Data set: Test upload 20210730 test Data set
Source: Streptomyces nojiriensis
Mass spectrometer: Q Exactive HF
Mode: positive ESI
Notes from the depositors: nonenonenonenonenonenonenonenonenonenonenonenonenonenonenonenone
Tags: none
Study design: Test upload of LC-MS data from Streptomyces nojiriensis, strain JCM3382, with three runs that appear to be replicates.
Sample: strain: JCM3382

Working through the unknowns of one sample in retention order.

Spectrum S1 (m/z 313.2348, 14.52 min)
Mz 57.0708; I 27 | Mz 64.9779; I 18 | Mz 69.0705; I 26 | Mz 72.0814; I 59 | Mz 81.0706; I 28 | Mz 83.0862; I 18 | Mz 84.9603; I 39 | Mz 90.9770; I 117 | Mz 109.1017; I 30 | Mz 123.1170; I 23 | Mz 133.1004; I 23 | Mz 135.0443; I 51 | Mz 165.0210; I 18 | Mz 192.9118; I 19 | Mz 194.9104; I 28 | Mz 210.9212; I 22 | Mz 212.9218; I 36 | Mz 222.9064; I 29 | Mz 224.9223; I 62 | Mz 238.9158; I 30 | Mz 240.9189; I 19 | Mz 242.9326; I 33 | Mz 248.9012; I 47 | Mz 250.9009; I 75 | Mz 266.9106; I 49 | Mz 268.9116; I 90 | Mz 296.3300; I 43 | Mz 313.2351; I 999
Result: Ion formula probably C16H34NaO4+. Another ion of the same compound would help confirm this.

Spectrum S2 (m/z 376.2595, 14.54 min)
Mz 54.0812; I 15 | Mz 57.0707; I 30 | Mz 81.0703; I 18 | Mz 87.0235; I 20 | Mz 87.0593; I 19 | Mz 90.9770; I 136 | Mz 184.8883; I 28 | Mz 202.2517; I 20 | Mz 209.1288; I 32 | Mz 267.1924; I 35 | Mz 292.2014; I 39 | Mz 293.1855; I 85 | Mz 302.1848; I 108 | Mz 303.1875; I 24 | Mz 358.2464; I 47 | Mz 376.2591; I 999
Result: Ion formula probably C21H34N3O3+. The call may need more than this one scan.

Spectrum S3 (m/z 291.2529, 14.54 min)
Mz 57.0708; I 338; ann C4H9+ | Mz 71.0864; I 319; ann C5H11+ | Mz 85.1018; I 282; ann C6H13+ | Mz 89.0602; I 999 | Mz 90.9772; I 154 | Mz 95.8740; I 43 | Mz 121.9666; I 77 | Mz 124.9524; I 117 | Mz 133.0860; I 79 | Mz 134.0328; I 119 | Mz 142.9636; I 57 | Mz 147.0032; I 96 | Mz 151.0970; I 72; ann C6H15O4+ (loss of C10H20) | Mz 168.9793; I 54 | Mz 204.9290; I 80 | Mz 205.9279; I 62 | Mz 222.9385; I 106 | Mz 226.9239; I 59 | Mz 227.9449; I 449 | Mz 228.9236; I 111 | Mz 228.9465; I 118 | Mz 245.9553; I 100
Result: [M+H]+ of C16H34O4; a weak lead is 2-[2-(2-decoxyethoxy)ethoxy]ethanol, CCCCCCCCCCOCCOCCOCCO or something close to it. Likely class: Organooxygen compounds.
Chance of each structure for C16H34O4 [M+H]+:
- 2-[2-(2-decoxyethoxy)ethoxy]ethanol, CCCCCCCCCCOCCOCCOCCO 0.66
- not listed 0.34

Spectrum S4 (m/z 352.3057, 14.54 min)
Mz 53.9549; I 38 | Mz 57.0708; I 229; ann C4H9+ | Mz 59.0501; I 44; ann C3H7O+ | Mz 71.0862; I 176; ann C5H11+ | Mz 73.0653; I 53; ann C4H9O+ | Mz 74.8829; I 37 | Mz 81.8774; I 47 | Mz 85.1018; I 290; ann C6H13+ | Mz 87.0443; I 54; ann C4H7O2+ | Mz 89.0602; I 999 | Mz 90.0635; I 50 | Mz 90.9770; I 133 | Mz 99.9153; I 36 | Mz 103.0758; I 476; ann C5H11O2+ | Mz 105.0702; I 37 | Mz 107.0708; I 83; ann C4H11O3+ | Mz 133.0859; I 356 | Mz 149.0182; I 248 | Mz 151.0969; I 57; ann C6H15O4+ | Mz 177.1127; I 69 | Mz 184.8883; I 45 | Mz 191.7819; I 41 | Mz 195.1230; I 163; ann C8H19O5+ (loss of C10H23N) | Mz 201.8952; I 44 | Mz 278.8988; I 51 | Mz 288.9282; I 102 | Mz 342.0505; I 44
Result: [M+NH4]+ of C18H38O5; a weak lead is 2-[2-[2-(2-decoxyethoxy)ethoxy]ethoxy]ethanol, CCCCCCCCCCOCCOCCOCCOCCO or something close to it. Likely class: Organooxygen compounds.
Chance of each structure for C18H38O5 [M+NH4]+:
- 2-[2-[2-(2-decoxyethoxy)ethoxy]ethoxy]ethanol, CCCCCCCCCCOCCOCCOCCOCCO 0.54
- 2-[2-[2-[2-(8-methylnonoxy)ethoxy]ethoxy]ethoxy]ethanol, CC(C)CCCCCCCOCCOCCOCCOCCO 0.08
- not listed 0.38

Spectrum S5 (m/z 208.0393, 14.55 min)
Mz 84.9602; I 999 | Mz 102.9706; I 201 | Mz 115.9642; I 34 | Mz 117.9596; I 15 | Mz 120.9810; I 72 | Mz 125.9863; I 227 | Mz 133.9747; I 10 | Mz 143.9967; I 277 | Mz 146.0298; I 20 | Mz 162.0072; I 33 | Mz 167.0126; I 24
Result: Likely calcium adduct ion: CaC7H10N3O2+.

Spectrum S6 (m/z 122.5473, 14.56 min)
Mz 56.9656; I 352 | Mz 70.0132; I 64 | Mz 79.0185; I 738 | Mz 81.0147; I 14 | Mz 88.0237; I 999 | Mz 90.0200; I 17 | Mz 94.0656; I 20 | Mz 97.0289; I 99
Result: No confident match or formula.

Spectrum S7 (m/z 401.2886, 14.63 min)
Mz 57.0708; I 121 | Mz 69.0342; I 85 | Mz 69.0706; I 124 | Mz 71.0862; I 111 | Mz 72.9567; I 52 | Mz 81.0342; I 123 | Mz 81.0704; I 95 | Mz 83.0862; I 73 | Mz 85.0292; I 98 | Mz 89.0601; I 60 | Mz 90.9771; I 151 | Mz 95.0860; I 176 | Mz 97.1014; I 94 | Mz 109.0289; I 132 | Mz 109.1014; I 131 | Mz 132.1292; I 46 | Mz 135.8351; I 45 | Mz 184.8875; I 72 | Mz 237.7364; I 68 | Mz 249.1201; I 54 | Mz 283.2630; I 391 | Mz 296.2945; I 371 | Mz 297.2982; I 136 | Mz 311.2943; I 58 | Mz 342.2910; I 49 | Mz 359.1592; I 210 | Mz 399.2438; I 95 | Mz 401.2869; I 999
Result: Fragments with one fitting formula: 109.1014 C8H13+, 109.0289 C6H5O2+, 97.1014 C7H13+, 95.0860 C7H11+, 89.0601 C4H9O2+, 83.0862 C6H11+, 81.0704 C6H9+, 71.0862 C5H11+. Often a marker: 89.0601 (polyethylene glycol unit); isomers are possible.

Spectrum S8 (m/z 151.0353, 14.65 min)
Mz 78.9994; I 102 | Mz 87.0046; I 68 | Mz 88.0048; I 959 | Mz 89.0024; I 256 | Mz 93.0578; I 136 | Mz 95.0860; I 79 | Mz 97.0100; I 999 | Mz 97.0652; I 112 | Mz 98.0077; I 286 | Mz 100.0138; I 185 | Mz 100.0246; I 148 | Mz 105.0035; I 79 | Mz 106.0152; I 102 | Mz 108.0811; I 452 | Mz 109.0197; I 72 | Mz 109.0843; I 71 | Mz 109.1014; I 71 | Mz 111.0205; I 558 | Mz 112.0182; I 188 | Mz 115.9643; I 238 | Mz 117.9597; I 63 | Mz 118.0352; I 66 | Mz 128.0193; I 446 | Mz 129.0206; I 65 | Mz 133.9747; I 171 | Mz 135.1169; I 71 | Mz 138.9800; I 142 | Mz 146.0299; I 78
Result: Precursor loses CH3NO to 106.0152.
